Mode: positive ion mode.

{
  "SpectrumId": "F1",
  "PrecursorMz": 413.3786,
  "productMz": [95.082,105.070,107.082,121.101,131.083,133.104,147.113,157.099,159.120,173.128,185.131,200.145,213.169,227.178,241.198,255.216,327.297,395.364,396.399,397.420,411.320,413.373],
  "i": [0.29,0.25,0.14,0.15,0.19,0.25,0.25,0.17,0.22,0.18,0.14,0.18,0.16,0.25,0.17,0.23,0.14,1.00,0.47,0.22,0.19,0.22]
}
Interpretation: Ion formula probably C29H49O+. Much of the strong signal is not assigned to this ion. Retention 7.5 min.

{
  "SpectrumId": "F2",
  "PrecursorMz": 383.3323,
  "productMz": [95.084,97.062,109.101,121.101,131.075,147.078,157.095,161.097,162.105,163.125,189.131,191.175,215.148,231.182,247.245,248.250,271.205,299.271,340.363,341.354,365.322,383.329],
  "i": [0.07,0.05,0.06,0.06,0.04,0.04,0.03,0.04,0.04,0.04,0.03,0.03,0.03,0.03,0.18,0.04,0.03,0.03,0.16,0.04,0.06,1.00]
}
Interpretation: Ion formula probably C27H43O+. Retention 8.7 min.

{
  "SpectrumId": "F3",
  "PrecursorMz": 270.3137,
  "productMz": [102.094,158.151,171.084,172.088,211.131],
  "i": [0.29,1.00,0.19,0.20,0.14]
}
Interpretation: Ion formula probably C18H40N+. Retention 6.0 min.

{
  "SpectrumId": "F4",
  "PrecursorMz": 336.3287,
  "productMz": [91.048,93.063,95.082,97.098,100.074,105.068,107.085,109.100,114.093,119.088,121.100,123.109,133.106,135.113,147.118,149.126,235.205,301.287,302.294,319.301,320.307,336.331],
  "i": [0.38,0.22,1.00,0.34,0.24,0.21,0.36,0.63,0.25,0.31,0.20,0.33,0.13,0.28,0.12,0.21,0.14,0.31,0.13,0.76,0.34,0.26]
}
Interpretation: Ion formula probably C22H42NO+. Retention 7.5 min.

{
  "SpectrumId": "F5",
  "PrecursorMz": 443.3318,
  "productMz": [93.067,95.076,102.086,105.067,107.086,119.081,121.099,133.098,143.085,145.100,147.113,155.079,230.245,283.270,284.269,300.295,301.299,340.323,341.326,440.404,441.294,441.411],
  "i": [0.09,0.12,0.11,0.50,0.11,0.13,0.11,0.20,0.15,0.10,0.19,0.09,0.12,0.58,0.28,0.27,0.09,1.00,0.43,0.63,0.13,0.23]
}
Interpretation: Composition C27H48KO2+; not identified further. Another ion of the same compound would help confirm this. Much of the strong signal is not assigned to this ion. Retention 8.5 min.

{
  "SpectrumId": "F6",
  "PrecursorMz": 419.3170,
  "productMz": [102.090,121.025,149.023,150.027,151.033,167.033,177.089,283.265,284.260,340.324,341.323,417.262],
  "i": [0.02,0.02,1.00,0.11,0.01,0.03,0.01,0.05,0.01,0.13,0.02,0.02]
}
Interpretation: Ion C26H43O4+, likely [M+H]+ of C26H42O4; structure open. Retention 8.1 min.
Peaks: 283.265 C18H35O2+ | 149.023 C8H5O3+
Ranked candidates for C26H42O4 [M+H]+: Diisononyl phthalate, CC(C)CCCCCCOC(=O)c1ccccc1C(=O)OCCCCCCC(C)C 0.30 | Octyl decyl phthalate, CCCCCCCCCCOC(=O)c1ccccc1C(=O)OCCCCCCCC 0.03 | Dinonyl phthalate, CCCCCCCCCOC(=O)c1ccccc1C(=O)OCCCCCCCCC 0.03 | other 0.64

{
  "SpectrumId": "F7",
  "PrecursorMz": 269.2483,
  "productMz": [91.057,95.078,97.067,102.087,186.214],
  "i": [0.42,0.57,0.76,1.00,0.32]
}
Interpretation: Ion formula probably C17H33O2+. Much of the strong signal is not assigned to this ion. Retention 7.0 min.

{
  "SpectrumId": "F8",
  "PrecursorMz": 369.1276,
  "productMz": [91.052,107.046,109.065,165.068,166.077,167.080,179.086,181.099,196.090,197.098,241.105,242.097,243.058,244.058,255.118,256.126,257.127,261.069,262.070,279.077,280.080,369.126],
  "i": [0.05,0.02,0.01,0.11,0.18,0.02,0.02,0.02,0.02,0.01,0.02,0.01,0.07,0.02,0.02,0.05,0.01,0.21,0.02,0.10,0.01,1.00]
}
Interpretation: Ion C21H22O4P+, likely [M+H]+ of C21H21O4P; structure open. Retention 6.1 min.
Peaks: 369.126 C21H22O4P+ precursor | 279.077 C14H16O4P+ loss of C7H6 | 255.118 C20H15+ | 197.098 C14H13O+ | 179.086 C14H11+ | 109.065 C7H9O+
Ranked candidates for C21H21O4P [M+H]+: Tri-o-tolyl phosphate, Cc1ccccc1OP(=O)(Oc1ccccc1C)Oc1ccccc1C 0.21 | Tris(4-methylphenyl) phosphate, Cc1ccc(OP(=O)(Oc2ccc(C)cc2)Oc2ccc(C)cc2)cc1 0.15 | Tri-m-Tolyl Phosphate, Cc1cccc(OP(=O)(Oc2cccc(C)c2)Oc2cccc(C)c2)c1 0.11 | Cc1ccc(OP(=O)(Oc2cccc(C)c2)Oc2cccc(C)c2)cc1 0.03 | other 0.50

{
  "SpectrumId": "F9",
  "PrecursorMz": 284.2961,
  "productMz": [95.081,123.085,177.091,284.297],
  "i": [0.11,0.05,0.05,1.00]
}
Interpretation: Ion formula probably C18H38NO+. Retention 7.6 min.

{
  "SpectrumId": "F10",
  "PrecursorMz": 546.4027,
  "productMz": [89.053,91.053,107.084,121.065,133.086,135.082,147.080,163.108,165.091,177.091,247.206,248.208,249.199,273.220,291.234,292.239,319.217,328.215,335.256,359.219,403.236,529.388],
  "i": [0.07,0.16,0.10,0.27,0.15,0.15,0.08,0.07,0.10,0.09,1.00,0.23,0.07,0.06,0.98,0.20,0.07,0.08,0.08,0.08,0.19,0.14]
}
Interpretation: Ion formula probably C29H56NO8+. Retention 5.9 min.
Peaks: 403.236 C20H35O8+ | 328.215 C17H30NO5+ | 291.234 C19H31O2+ | 273.220 C19H29O+ | 247.206 C17H27O+ | 177.091 C11H13O2+ | 165.091 C10H13O2+ | 147.080 C10H11O+ | 135.082 C9H11O+ | 121.065 C8H9O+ | 107.084 C8H11+ | 91.053 C7H7+
Ranked candidates for C29H52O8 [M+NH4]+: CCCCCCCCCc1ccc(OCCOCCOCCOCCOCCOCCOCCO)cc1 0.30 | other 0.70

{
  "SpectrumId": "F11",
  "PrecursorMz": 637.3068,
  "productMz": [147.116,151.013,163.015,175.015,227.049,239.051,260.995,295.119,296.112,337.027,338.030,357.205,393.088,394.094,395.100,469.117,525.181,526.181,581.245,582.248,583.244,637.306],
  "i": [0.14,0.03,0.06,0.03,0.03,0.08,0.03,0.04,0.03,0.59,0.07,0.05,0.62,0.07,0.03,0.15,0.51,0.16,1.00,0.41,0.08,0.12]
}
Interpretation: Ion formula probably C33H51O8P2+. Retention 6.9 min.
Peaks: 637.306 C33H51O8P2+ precursor | 581.245 C29H43O8P2+ loss of C4H8 | 525.181 C25H35O8P2+ | 469.117 C21H27O8P2+ | 393.088 C15H23O8P2+ | 163.015 C5H8O4P+ | 147.116 C11H15+
Ranked candidates for C33H50O8P2 [M+H]+: CC(C)(C)c1ccc(OP2(=O)OCC3(CO2)COP(=O)(Oc2ccc(C(C)(C)C)cc2C(C)(C)C)OC3)c(C(C)(C)C)c1 0.47 | other 0.53

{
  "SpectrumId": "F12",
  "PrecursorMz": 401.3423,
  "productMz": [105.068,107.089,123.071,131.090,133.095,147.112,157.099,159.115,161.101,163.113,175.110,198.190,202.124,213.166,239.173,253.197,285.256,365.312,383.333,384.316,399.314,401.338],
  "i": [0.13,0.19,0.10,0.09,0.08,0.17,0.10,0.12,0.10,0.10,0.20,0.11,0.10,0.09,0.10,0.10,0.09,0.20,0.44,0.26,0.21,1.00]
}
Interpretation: Ion formula probably C27H45O2+. Retention 7.7 min.

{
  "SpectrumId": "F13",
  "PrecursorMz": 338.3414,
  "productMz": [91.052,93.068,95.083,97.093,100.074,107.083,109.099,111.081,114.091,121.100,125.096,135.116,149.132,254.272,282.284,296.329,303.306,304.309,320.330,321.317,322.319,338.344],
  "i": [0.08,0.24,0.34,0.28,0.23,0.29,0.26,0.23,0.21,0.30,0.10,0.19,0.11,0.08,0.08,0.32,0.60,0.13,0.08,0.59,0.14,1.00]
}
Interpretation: Tentatively the lipid FA 22:1 amide (C22H43NO, [M+H]+). Retention 8.1 min.
Peaks: 338.344 C22H44NO+ precursor | 321.317 C22H41O+ loss of NH3 | 320.330 C22H42N+ loss of H2O | 303.306 C22H39+ loss of H2O + NH3 | 296.329 C20H42N+ loss of C2H2O | 149.132 C11H17+ | 135.116 C10H15+ | 125.096 C8H13O+ | 121.100 C9H13+ | 114.091 C6H12NO+ | 111.081 C7H11O+ | 100.074 C5H10NO+

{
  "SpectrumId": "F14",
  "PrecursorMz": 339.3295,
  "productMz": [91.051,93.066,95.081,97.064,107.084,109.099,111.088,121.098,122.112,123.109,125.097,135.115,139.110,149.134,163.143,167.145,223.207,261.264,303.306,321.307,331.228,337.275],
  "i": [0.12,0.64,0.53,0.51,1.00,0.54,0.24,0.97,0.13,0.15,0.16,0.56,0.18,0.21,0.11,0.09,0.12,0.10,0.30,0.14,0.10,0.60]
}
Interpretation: Ion formula probably C22H43O2+. Another ion of the same compound would help confirm this. Much of the strong signal is not assigned to this ion. Retention 7.1 min.

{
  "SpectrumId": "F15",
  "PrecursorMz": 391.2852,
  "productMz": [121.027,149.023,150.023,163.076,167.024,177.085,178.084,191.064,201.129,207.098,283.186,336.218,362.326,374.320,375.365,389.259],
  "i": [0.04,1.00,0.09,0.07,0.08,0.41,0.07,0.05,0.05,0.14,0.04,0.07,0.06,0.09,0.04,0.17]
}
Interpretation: Tentatively Dioctyl Phthalate, CCCCCCCCOC(=O)c1ccccc1C(=O)OCCCCCCCC or a related isomer (C24H38O4, [M+H]+). Retention 7.9 min.
Peaks: 201.129 C14H17O+ | 163.076 C10H11O2+ | 149.023 C8H5O3+ | 121.027 C7H5O2+
Ranked candidates for C24H38O4 [M+H]+: 2-O-octan-3-yl 1-O-octyl benzene-1,2-dicarboxylate, CCCCCCCCOC(=O)c1ccccc1C(=O)OC(CC)CCCCC 0.07 | Dioctyl Phthalate, CCCCCCCCOC(=O)c1ccccc1C(=O)OCCCCCCCC 0.04 | 2-hexadecoxycarbonylbenzoic acid, CCCCCCCCCCCCCCCCOC(=O)c1ccccc1C(=O)O 0.04 | other 0.85

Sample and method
Source: Actinomycetes
MS platform: micrOTOF II
Study design: Marine actinomycete mono- and co-cultures were profiled by mass spectrometry to study microbial interactions and antibiotic production. Replicate cultures and blanks were run.
Run details: method: micrOTOF II
Data set: Marine Actino coculture replicates
Accession: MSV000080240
